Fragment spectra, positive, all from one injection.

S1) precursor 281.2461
strong (>30%): 95.0851 [C7H11+] 97.1018 [C7H13+] 105.0692 [C8H9+] 107.0850 [C8H11+] 109.0997 119.0852 [C9H11+] 121.1019 123.1173 [C9H15+] 133.1006 [C10H13+] 135.1158 [C10H15+] 147.1162 [C11H15+] 149.1312 [C11H17+] 161.1329 163.1467 [C12H19+] 165.1263 [C11H17O+] 175.1471 245.2258 [C18H29+ (2 H2O lost)]
medium (5-30%): 91.0555
Call: Composition C18H33O2+; not identified further. Estimated probability 1.00. It comes off at 10.9 min.

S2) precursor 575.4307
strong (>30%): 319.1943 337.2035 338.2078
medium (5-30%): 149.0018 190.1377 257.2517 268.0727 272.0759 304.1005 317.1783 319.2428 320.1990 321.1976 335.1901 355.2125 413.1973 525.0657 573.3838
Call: Ion formula probably C35H59O6+. A better scan would help confirm this. Some main peaks are unassigned, so the spectrum may be mixed. It comes off at 11.2 min.

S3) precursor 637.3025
strong (>30%): 337.0244 581.2381 [C29H43O8P2+ (C4H8 lost)] 637.3064 [C33H51O8P2+ precursor]
medium (5-30%): 163.0159 [C5H8O4P+] 175.0100 239.0483 295.1111 [C22H15O+] 372.0337 393.0837 [C15H23O8P2+] 411.3385 449.1501 [C19H31O8P2+] 463.2467 469.1116 525.1799 [C25H35O8P2+] 526.1830 527.1827 582.2451 583.2488
Call: Ion formula probably C33H51O8P2+. Estimated probability 0.58. It comes off at 11.7 min.
Ranked candidates for C33H50O8P2 [M+H]+: 0.47 CC(C)(C)c1ccc(OP2(=O)OCC3(CO2)COP(=O)(Oc2ccc(C(C)(C)C)cc2C(C)(C)C)OC3)c(C(C)(C)C)c1 | 0.53 something else

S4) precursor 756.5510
strong (>30%): 184.0728 [C5H15NO4P+]
medium (5-30%): 173.0976 185.0719 296.8971 333.1382 343.2136 362.2751 420.3033 453.2139 484.7410 539.2012 752.4139 756.5546 [C42H79NO8P+ precursor]
weak (<5%): 104.1071 [C5H14NO+] 146.9828 [C4H4O4P+] 340.2813 520.3292 579.0211
Call: C42H79NO8P+; most likely C42H78NO8P as [M+H]+. No structure assigned. Likely class: Glycerophospholipids. Estimated probability 0.81. It comes off at 12.3 min.

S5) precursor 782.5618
strong (>30%): 184.0719 [C5H15NO4P+]
medium (5-30%): 80.9536 124.9995 [C2H6O4P+] 137.1072 146.9791 148.9824 185.0686 389.3007 431.2596 577.5222 599.4903 639.5761 723.4883 778.1071 779.5270 780.0388 780.5444 780.8409
Call: A weak lead: PC 36:4, C44H80NO8P, [M+H]+. A better scan would help confirm this. Estimated probability 0.66. It comes off at 12.6 min.

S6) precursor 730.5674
strong (>30%): 184.0723 [C5H15NO4P+]
medium (5-30%): 135.1150 155.0132 186.1195 298.9754 320.9698 339.2914 [C24H37N+•] 341.2953 365.1053 375.2149 589.5405 591.5592 693.7187 698.4760 726.8369 727.1536 727.4782 728.9432
Call: Ion formula probably C41H81NO7P+. A better scan would help confirm this. Estimated probability 0.66. It comes off at 12.9 min.

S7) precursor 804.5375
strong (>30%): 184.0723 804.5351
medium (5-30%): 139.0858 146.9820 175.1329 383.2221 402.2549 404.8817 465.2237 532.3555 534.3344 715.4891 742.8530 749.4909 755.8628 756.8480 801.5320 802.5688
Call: Ion formula probably C42H79NO11P+. It comes off at 13.5 min.

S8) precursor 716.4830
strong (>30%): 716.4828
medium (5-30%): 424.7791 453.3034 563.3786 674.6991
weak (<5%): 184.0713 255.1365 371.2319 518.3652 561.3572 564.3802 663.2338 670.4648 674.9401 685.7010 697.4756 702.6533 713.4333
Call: Ion formula probably C38H71NO9P+. It comes off at 13.9 min.

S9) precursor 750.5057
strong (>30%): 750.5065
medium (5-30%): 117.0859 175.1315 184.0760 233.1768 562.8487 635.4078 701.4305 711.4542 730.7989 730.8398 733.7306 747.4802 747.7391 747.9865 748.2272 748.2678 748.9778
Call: Ion formula probably C42H73NO8P+. It comes off at 13.9 min.

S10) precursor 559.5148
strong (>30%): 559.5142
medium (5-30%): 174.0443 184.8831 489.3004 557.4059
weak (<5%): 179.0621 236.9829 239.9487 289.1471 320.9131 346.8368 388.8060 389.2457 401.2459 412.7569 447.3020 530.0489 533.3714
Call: Ion formula probably C34H68N2NaO2+. Another ion of the same compound would help confirm this. It comes off at 14.0 min.

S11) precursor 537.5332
strong (>30%): 282.2777 [C18H36NO+]
medium (5-30%): 185.8890 198.0088 264.2655 279.2764 281.2932 [C18H37N2+] 283.2802 284.2864 299.3012 537.5367 [C34H69N2O2+ precursor]
weak (<5%): 139.1117 [C9H15O+] 252.2573 264.3128 268.9469 310.3059 318.8912 384.1774 412.3082
Call: C34H69N2O2+; most likely C34H68N2O2 as [M+H]+. No structure assigned. A better scan would help confirm this. Estimated probability 0.72. It comes off at 14.0 min.
Ranked candidates for C34H68N2O2 [M+H]+: 0.26 N-[2-(hexadecanoylamino)ethyl]hexadecanamide, CCCCCCCCCCCCCCCC(=O)NCCNC(=O)CCCCCCCCCCCCCCC | 0.03 2-hexyl-N-[2-(2-hexyldecanoylamino)ethyl]decanamide, CCCCCCCCC(CCCCCC)C(=O)NCCNC(=O)C(CCCCCC)CCCCCCCC | 0.71 something else

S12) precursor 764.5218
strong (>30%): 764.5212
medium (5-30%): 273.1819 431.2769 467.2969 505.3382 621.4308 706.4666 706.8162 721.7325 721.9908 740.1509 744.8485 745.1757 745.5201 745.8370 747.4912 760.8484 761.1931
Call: Ion formula probably C43H75NO8P+. A better scan would help confirm this. It comes off at 14.8 min.

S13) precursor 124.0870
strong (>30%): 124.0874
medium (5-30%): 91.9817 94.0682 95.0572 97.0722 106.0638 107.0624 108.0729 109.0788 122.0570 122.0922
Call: C6H10N3+; most likely C6H9N3 as [M+H]+. No structure assigned. It comes off at 16.2 min.

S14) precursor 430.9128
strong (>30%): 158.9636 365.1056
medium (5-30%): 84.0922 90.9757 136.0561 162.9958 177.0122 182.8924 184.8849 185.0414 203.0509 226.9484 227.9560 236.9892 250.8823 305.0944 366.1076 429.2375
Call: Reads as inorganic or metal-containing ion. A better scan would help confirm this. Estimated probability 0.78. It comes off at 16.3 min.

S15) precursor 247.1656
strong (>30%): 124.0868 [C6H10N3+] 148.0863 [C8H10N3+ (C4H9N3 lost)]
medium (5-30%): 107.0611 125.0887 165.1121 [C8H13N4+ (C4H6N2 lost)]
weak (<5%): 149.0900 166.1188 189.1108
Call: Ion formula probably C12H19N6+. The call may need more than this one scan. Estimated probability 0.63. It comes off at 16.3 min.

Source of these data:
Study organism: Mus musculus
MS platform: maXis
Preparation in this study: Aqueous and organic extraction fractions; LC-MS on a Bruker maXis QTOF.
Material: chow diet
Extract: aqueous
Title: Mouse dataset
